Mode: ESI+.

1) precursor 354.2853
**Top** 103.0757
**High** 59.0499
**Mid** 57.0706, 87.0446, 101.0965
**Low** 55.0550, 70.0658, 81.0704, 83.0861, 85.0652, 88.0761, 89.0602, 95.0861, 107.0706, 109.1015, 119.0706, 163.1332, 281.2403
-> Fragments with one fitting formula: 103.0757 C5H11O2+, 101.0965 C6H13O+, 87.0446 C4H7O2+, 59.0499 C3H7O+, 57.0706 C4H9+. No formula scored well. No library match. tR 5.0 min.

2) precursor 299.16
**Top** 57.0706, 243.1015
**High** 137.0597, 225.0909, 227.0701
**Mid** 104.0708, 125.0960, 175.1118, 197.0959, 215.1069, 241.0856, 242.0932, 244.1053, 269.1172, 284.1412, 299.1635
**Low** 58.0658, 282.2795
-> Fragments with one fitting formula: 104.0708 C4H10NO2+, 57.0706 C4H9+. No formula scored well. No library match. tR 5.3 min.

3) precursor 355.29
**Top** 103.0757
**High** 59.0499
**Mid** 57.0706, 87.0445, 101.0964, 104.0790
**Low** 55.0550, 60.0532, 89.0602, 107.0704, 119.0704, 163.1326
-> Tentative composition C17H40NO6+. The selected precursor is its M+1 isotope peak. tR 5.1 min.

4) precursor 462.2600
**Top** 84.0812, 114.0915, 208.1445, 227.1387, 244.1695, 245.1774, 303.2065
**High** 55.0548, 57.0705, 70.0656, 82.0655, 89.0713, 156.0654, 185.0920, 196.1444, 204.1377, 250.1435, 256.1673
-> Fragments with one fitting formula: 114.0915 C6H12NO+, 89.0713 C3H9N2O+, 84.0812 C5H10N+, 82.0655 C5H8N+, 70.0656 C4H8N+, 57.0705 C4H9+, 55.0548 C4H7+. No formula scored well. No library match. tR 5.2 min.

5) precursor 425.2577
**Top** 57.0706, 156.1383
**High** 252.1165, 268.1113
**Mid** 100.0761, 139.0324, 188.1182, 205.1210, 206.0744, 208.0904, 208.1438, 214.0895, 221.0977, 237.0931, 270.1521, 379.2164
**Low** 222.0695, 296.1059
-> Fragments with one fitting formula: 100.0761 C5H10NO+, 57.0706 C4H9+. No formula scored well. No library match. tR 5.3 min.

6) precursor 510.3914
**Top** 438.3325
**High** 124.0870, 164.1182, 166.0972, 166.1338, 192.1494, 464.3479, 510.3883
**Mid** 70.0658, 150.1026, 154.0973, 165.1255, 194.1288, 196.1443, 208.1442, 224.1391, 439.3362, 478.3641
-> Fragments with one fitting formula: 166.1338 C9H16N3+, 166.0972 C8H12N3O+, 164.1182 C9H14N3+, 154.0973 C7H12N3O+, 150.1026 C8H12N3+, 124.0870 C6H10N3+, 70.0658 C4H8N+. No formula scored well. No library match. tR 5.3 min.

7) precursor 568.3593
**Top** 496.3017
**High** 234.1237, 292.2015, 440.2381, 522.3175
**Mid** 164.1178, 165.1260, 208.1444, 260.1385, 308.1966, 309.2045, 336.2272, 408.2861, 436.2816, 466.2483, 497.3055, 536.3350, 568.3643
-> Fragments with one fitting formula: 164.1178 C9H14N3+. No formula scored well. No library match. tR 5.3 min.

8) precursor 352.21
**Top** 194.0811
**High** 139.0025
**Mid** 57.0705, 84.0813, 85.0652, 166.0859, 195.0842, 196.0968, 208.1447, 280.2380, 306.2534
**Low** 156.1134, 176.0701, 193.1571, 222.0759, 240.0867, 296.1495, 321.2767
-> Fragments with one fitting formula: 85.0652 C5H9O+, 84.0813 C5H10N+, 57.0705 C4H9+. No formula scored well. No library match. tR 5.2 min.

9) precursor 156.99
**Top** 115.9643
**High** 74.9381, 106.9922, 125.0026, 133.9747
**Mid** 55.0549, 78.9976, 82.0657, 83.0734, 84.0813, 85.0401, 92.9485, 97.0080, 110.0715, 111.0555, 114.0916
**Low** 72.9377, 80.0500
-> No formula scored well. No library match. tR 5.1 min.

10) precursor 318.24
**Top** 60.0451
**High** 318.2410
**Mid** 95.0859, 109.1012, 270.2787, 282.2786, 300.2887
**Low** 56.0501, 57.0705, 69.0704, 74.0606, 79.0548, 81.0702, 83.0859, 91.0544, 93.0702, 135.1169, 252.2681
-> Fragments with one fitting formula: 109.1012 C8H13+, 95.0859 C7H11+, 60.0451 C2H6NO+. No formula scored well. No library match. tR 5.1 min.

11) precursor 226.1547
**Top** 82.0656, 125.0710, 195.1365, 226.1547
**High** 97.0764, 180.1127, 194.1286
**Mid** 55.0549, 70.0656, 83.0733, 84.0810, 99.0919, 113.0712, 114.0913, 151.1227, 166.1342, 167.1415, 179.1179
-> Fragments with one fitting formula: 166.1342 C9H16N3+, 151.1227 C9H15N2+, 113.0712 C5H9N2O+, 99.0919 C5H11N2+, 97.0764 C5H9N2+, 84.0810 C5H10N+, 82.0656 C5H8N+, 70.0656 C4H8N+, 55.0549 C4H7+. No formula scored well. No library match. tR 5.3 min.

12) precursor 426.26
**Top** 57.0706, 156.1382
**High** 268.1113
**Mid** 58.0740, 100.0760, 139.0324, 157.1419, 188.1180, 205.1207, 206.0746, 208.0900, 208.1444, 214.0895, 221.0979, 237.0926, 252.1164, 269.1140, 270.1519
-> Fragments with one fitting formula: 100.0760 C5H10NO+, 57.0706 C4H9+. No formula scored well. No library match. tR 5.2 min.

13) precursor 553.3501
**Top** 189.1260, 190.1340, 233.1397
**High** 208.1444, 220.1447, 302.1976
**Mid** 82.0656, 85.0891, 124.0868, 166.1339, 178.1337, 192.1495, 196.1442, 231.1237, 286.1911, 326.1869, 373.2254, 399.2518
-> Fragments with one fitting formula: 166.1339 C9H16N3+, 124.0868 C6H10N3+, 82.0656 C5H8N+. No formula scored well. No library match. tR 5.1 min.

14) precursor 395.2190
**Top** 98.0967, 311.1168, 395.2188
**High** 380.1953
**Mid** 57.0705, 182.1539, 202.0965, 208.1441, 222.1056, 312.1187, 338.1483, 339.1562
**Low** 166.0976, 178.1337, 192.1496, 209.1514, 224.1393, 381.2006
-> Fragments with one fitting formula: 98.0967 C6H12N+, 57.0705 C4H9+. No formula scored well. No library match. tR 5.3 min.

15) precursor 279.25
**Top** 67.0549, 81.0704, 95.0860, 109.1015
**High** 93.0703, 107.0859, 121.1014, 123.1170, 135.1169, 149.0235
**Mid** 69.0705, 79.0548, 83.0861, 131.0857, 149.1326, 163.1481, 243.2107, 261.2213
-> Fragments with one fitting formula: 79.0548 C6H7+, 69.0705 C5H9+, 67.0549 C5H7+. No formula scored well. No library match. tR 5.1 min.

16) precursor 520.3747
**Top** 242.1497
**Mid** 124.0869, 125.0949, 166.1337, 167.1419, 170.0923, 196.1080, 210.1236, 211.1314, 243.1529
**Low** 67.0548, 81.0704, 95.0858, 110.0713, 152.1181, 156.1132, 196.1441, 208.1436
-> Fragments with one fitting formula: 170.0923 C7H12N3O2+, 166.1337 C9H16N3+, 124.0869 C6H10N3+. No formula scored well. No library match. tR 5.3 min.

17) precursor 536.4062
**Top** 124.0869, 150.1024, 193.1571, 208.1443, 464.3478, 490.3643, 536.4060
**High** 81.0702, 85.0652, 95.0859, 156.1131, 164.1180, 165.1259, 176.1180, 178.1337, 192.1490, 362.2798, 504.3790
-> Fragments with one fitting formula: 164.1180 C9H14N3+, 156.1131 C7H14N3O+, 150.1024 C8H12N3+, 124.0869 C6H10N3+, 95.0859 C7H11+, 85.0652 C5H9O+, 81.0702 C6H9+. No formula scored well. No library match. tR 5.0 min.

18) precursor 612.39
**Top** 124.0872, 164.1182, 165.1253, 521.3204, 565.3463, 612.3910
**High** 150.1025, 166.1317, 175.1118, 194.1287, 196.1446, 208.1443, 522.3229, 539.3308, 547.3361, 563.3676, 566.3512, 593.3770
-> Fragments with one fitting formula: 164.1182 C9H14N3+, 150.1025 C8H12N3+, 124.0872 C6H10N3+. No formula scored well. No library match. tR 5.3 min.

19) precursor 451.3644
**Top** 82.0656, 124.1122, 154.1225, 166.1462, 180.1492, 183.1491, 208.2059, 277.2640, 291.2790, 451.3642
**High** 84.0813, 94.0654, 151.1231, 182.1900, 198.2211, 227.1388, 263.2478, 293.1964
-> Fragments with one fitting formula: 151.1231 C9H15N2+, 124.1122 C8H14N+, 94.0654 C6H8N+, 84.0813 C5H10N+, 82.0656 C5H8N+. No formula scored well. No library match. tR 5.2 min.

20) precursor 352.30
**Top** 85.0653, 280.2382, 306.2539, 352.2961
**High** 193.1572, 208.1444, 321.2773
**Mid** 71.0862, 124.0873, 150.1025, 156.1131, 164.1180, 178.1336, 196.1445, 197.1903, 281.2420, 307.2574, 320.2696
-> Fragments with one fitting formula: 150.1025 C8H12N3+, 85.0653 C5H9O+, 71.0862 C5H11+. No formula scored well. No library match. tR 5.1 min.

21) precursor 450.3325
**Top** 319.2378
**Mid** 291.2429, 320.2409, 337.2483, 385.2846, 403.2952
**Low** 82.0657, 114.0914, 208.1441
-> No formula scored well. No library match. tR 5.1 min.

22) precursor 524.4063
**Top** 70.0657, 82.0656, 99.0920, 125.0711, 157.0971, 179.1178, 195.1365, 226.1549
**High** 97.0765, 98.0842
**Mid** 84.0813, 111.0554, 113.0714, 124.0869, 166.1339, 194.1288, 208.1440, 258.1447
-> Fragments with one fitting formula: 166.1339 C9H16N3+, 125.0711 C6H9N2O+, 124.0869 C6H10N3+, 113.0714 C5H9N2O+, 111.0554 C5H7N2O+, 99.0920 C5H11N2+, 97.0765 C5H9N2+, 84.0813 C5H10N+, 82.0656 C5H8N+, 70.0657 C4H8N+. No formula scored well. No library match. tR 5.3 min.

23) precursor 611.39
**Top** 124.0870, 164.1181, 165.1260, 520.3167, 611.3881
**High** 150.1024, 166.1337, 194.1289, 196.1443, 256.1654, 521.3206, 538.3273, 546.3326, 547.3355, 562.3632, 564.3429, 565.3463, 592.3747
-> Fragments with one fitting formula: 166.1337 C9H16N3+, 164.1181 C9H14N3+, 150.1024 C8H12N3+, 124.0870 C6H10N3+. No formula scored well. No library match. tR 5.4 min.

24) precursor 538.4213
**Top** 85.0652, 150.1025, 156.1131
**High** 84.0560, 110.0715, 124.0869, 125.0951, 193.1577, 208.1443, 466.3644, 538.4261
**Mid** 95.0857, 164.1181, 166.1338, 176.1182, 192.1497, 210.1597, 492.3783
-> Fragments with one fitting formula: 166.1338 C9H16N3+, 164.1181 C9H14N3+, 156.1131 C7H14N3O+, 150.1025 C8H12N3+, 124.0869 C6H10N3+, 110.0715 C5H8N3+, 95.0857 C7H11+, 85.0652 C5H9O+. No formula scored well. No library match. tR 5.3 min.

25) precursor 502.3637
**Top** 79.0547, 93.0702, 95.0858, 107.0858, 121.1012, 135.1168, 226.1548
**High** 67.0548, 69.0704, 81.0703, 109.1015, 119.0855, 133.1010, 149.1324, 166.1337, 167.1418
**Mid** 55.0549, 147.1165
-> Fragments with one fitting formula: 166.1337 C9H16N3+, 149.1324 C11H17+, 147.1165 C11H15+, 135.1168 C10H15+, 133.1010 C10H13+, 121.1012 C9H13+, 119.0855 C9H11+, 109.1015 C8H13+, 107.0858 C8H11+, 95.0858 C7H11+, 93.0702 C7H9+, 81.0703 C6H9+, 79.0547 C6H7+, 69.0704 C5H9+, 67.0548 C5H7+, 55.0549 C4H7+. No formula scored well. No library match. tR 5.3 min.

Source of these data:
Species: Euphorbiaceae
Mass spectrometer: Q-Exactive Plus
Preparation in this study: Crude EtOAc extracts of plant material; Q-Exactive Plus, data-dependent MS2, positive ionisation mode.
Setting: New Caledonia
Material: plant crude extract
Extract: ethyl acetate
Method: Q-Exactive Plus, ddMS2, positive mode
Project: New Caledonian Euphorbiaceae part1
Tags: euphorbiaceae, new-caledonia
